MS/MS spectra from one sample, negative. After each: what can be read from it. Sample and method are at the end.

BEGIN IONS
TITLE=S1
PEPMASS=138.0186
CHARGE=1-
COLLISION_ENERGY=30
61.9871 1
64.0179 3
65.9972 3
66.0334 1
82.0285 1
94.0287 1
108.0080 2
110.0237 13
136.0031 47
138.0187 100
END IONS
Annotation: Likely formula C6H5NO3 ([M-H]-, ion C6H4NO3-). It comes off at 1.2 min.

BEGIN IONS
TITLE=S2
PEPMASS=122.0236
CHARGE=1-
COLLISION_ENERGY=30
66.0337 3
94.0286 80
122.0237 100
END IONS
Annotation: Likely formula C6H5NO2 ([M-H]-, ion C6H4NO2-). It comes off at 1.2 min.
Fragment ions: 122.0237 precursor; 94.0286 C5H4NO- (CO lost)

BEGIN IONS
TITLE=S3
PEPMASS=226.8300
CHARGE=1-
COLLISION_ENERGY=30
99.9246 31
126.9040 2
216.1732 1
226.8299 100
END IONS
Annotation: Likely inorganic or metal-containing ion. A better scan would help confirm this. It comes off at 1.2 min.

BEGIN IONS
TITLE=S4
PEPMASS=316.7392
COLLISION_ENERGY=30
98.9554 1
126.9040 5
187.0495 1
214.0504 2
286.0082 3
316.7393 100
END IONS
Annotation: Likely inorganic or metal-containing ion. A better scan would help confirm this. It comes off at 1.2 min.

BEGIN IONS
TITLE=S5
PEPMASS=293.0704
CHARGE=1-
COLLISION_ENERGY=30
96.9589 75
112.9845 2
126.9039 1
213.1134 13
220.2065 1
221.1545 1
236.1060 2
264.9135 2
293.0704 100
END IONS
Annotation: Formula candidates: C11H17O7S- (44% of fragment height). It comes off at 1.3 min.

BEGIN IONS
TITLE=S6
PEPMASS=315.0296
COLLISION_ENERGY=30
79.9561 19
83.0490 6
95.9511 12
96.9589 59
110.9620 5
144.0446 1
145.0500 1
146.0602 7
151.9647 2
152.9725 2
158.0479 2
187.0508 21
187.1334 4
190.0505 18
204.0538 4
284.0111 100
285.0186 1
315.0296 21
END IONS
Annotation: Best ion formula, uncertain: C11H11N2O7S-. It comes off at 1.3 min.
Fragment ions: 315.0296 precursor; 190.0505 C10H8NO3-; 187.0508 C10H7N2O2-; 146.0602 C9H8NO-; 96.9589 HO4S-; 83.0490 C5H7O-

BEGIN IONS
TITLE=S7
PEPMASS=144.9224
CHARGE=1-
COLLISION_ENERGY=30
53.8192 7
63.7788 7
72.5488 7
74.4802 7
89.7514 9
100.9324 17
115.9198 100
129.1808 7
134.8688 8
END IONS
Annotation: Likely inorganic or metal-containing ion. A better scan would help confirm this. It comes off at 1.2 min.

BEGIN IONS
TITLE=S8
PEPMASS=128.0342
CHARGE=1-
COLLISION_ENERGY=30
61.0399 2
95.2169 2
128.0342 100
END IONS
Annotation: Best ion formula, uncertain: C5H6NO3-. A better scan would help confirm this. It comes off at 1.2 min.

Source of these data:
Species: Arabidopsis thaliana
MS platform: Thermo Q Exactive HF hybrid Orbitrap
Sample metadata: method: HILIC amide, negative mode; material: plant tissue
Data set: Arabidopsis Nit1 knockout metabolomics
